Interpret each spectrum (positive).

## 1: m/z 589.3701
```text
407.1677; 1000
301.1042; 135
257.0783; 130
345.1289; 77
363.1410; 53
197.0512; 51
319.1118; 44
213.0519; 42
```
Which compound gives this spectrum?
Tentative formulas, best first: C27H58O11P+ 0.41. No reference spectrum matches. Eluted at 3.5 min.

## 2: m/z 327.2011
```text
133.0859; 1000 C6H13O3+
282.1371; 868
283.1756; 379 C12H27O7+
89.0594; 343 C4H9O2+
177.1120; 340 C8H17O4+
239.1488; 323 C10H23O6+
197.0495; 135
109.9951; 125
221.1375; 113 C10H21O5+
239.0376; 64
253.2498; 60
256.3101; 59
273.2097; 58
275.0992; 57
104.1369; 56
131.9997; 51
237.8002; 51
281.0309; 50
100.9655; 48
```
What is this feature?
Tentatively heptaethylene glycol, OCCOCCOCCOCCOCCOCCOCCO (C14H30O8, [M+H]+). The call may need more than this one scan. Estimated probability 0.50. Eluted at 3.9 min.
Candidates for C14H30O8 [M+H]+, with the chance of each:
  heptaethylene glycol, OCCOCCOCCOCCOCCOCCOCCO (0.50)
  other (0.50)

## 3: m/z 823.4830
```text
412.2461; 1000
394.2356; 353
413.2489; 265
515.3451; 106 C23H52N2O8P+
395.2387; 84
426.2622; 49
```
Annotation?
Tentative composition C36H77N2O14P2+. Another ion of the same compound would help confirm this. Estimated probability 0.58. Eluted at 4.5 min.

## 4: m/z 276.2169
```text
176.1281; 1000 C8H18NO3+
136.0969; 183 C5H14NO3+
109.9987; 110
197.0432; 91
```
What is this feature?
Tentative composition C14H30NO4+. Estimated probability 0.64. Eluted at 6.6 min.
Candidates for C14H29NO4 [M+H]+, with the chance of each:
  CC1(C)CC(O)CC(C)(C)N1CC(O)COCCO (in silico) (0.14)
  other (0.86)

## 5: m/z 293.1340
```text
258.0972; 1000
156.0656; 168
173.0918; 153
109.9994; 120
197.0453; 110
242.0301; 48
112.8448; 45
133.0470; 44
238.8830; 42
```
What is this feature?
Mass differences fit H2O + NH3 to 258.0972. Fragments with one fitting formula: 156.0656 C7H10NO3+. No confident formula. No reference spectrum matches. Eluted at 7.6 min.

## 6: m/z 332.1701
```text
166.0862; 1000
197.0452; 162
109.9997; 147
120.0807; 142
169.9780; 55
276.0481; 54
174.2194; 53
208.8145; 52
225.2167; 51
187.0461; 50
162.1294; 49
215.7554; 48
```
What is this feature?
Fragments with one fitting formula: 120.0807 C8H10N+. Tentative formulas, best first: C15H26NO7+ 0.30. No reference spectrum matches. Eluted at 7.6 min.

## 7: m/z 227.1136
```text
182.0923; 1000 C8H12N3O2+
138.1024; 592 C7H12N3+
181.1081; 429 C8H13N4O+
197.0437; 97
110.0002; 90
120.0510; 57
147.0321; 44
```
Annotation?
C9H15N4O3+; most likely C9H14N4O3 as [M+H]+. No structure assigned. Likely class: Carboxylic acids and derivatives. Estimated probability 0.87. Eluted at 7.7 min.

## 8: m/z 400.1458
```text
268.1040; 1000 C10H14N5O4+
239.1062; 263
110.0000; 106
197.0383; 103
136.0621; 74 C5H6N5+
259.8416; 44
106.9120; 42
```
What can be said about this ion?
Tentative composition C15H22N5O8+. Estimated probability 0.60. Eluted at 8.5 min.
Candidates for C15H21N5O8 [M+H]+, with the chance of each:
  OCC1OC(Nc2ncnc3c2ncn3C2OC(CO)C(O)C2O)C(O)C1O (0.19)
  Nc1ncnc2c1ncn2C1OC(COC2OC(CO)C(O)C2O)C(O)C1O (0.11)
  N=c1c2ncn(C3OC(CO)C(O)C3O)c2ncn1C1OC(CO)C(O)C1O (0.06)
  Nc1ncnc2c1ncn2C1OC(COC2OCC(O)C(O)C2O)C(O)C1O (0.05)
  other (0.59)

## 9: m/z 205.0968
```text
146.0598; 1000 C9H8NO+
110.0002; 148
197.0419; 106
144.0797; 57 C10H10N+
63.0484; 50
53.9670; 49
138.1375; 46
59.9243; 44
109.0845; 44
189.2427; 43
59.0135; 42 C2H3O2+
59.9895; 42
```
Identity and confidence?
C11H13N2O2+; most likely C11H12N2O2 as [M+H]+. No structure assigned. Estimated probability 0.87. Eluted at 9.0 min.

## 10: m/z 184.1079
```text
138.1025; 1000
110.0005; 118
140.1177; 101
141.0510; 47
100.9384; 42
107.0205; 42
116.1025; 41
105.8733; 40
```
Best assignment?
Mass differences fit CO2 to 140.1177, CH2O2 to 138.1025. Tentative formulas, best first: C8H14N3O2+ 0.43. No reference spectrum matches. Eluted at 9.5 min.

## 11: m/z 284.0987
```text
152.0566; 1000 C5H6N5O+
110.0013; 112
197.0406; 107
176.1170; 48
262.1620; 47
189.9379; 44
70.0905; 41
```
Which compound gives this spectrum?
C10H14N5O5+; most likely C10H13N5O5 as [M+H]+. No structure assigned. Estimated probability 0.79. Eluted at 9.8 min.
Candidates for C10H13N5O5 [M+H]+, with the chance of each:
  Crotonoside, Nc1nc(O)nc2c1ncn2C1OC(CO)C(O)C1O (0.14)
  Guanosine, Nc1nc2c(ncn2C2OC(CO)C(O)C2O)c(=O)[nH]1 (0.09)
  other (0.77)

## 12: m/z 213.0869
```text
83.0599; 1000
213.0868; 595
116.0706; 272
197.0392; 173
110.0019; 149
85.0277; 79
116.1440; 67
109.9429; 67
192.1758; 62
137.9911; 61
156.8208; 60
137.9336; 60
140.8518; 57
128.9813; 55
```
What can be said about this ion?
Fragments with one fitting formula: 116.0706 C5H10NO2+, 85.0277 C4H5O2+, 83.0599 C4H7N2+. Tentative formulas, best first: C9H13N2O4+ 0.23. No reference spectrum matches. Eluted at 10.5 min.

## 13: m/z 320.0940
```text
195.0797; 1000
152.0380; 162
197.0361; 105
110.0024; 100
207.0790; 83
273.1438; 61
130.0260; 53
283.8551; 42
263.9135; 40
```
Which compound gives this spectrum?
Tentative formulas, best first: C16H18NO4S+ 0.65. The first would be C16H17NO4S as [M+H]+. Assuming C16H18NO4S+: assigned ions: 207.0790 C15H11O+, 195.0797 C14H11O+, 152.0380 C4H10NO3S+. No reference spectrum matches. Eluted at 11.7 min.

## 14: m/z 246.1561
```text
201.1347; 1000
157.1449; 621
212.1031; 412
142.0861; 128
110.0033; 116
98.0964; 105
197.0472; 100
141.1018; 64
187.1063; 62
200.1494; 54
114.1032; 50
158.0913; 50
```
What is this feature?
Mass differences fit CH3NO to 201.1347. Fragments with one fitting formula: 158.0913 C6H12N3O2+, 98.0964 C6H12N+. Tentative formulas, best first: C9H20N5O3+ 0.20. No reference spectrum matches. Eluted at 12.9 min.

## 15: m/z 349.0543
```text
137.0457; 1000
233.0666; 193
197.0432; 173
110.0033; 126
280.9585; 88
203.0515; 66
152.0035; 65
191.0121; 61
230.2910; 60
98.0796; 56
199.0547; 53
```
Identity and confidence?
Tentative formulas, best first: C10H14N4O8P+ 0.36. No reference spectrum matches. Eluted at 12.9 min.

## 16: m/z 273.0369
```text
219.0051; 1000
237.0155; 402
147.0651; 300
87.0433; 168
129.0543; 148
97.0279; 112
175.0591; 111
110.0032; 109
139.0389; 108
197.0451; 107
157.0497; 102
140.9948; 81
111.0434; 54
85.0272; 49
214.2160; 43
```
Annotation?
Mass differences fit 2 H2O to 237.0155, 3 H2O to 219.0051, H3PO4 to 175.0591. Fragments with one fitting formula: 139.0389 C7H7O3+, 87.0433 C4H7O2+. Tentative formulas, best first: C8H10N4O5P+ 0.23. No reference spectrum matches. Eluted at 13.6 min.

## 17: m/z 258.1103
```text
104.1066; 1000 C5H14NO+
197.0492; 165
110.0038; 160
102.0104; 61
173.9852; 59
111.9729; 57
125.1313; 57
100.9880; 57
```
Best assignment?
Tentative composition C8H21NO6P+. Estimated probability 0.69. Eluted at 14.3 min.

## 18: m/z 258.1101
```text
104.1067; 1000 C5H14NO+
197.0503; 166
110.0043; 146
246.2179; 62
73.0231; 60
73.0648; 58 C4H9O+
183.9427; 56
```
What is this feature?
Tentative composition C8H21NO6P+. Likely class: Glycerophospholipids. Estimated probability 0.75. Eluted at 14.6 min.

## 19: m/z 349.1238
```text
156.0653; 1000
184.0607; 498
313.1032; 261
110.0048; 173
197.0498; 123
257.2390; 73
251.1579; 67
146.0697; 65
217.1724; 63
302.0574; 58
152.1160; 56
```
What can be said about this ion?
Mass differences fit 2 H2O to 313.1032. Fragments with one fitting formula: 156.0653 C7H10NO3+. Tentative formulas, best first: C14H25N2O4S2+ 0.15. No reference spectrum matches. Eluted at 15.3 min.

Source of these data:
Sample origin: Schizosaccharomyces pombe
Instrument: LTQ Orbitrap Classic (Thermo Scientific)
Preparation in this study: Cell extracts analysed by HILIC (ZIC-pHILIC 150x2.1 mm, 5 um) on an LTQ Orbitrap with electrospray, positive mode, m/z 100-1000.
Sample: material: cell extract
Data set: MetaboLights MTBLS316 - GNPS Specific biomarkers for stochastic division patterns and starvation-induced quiescence under limited glucose levels in fission yeast
Keywords: Schizosaccharomyces pombe
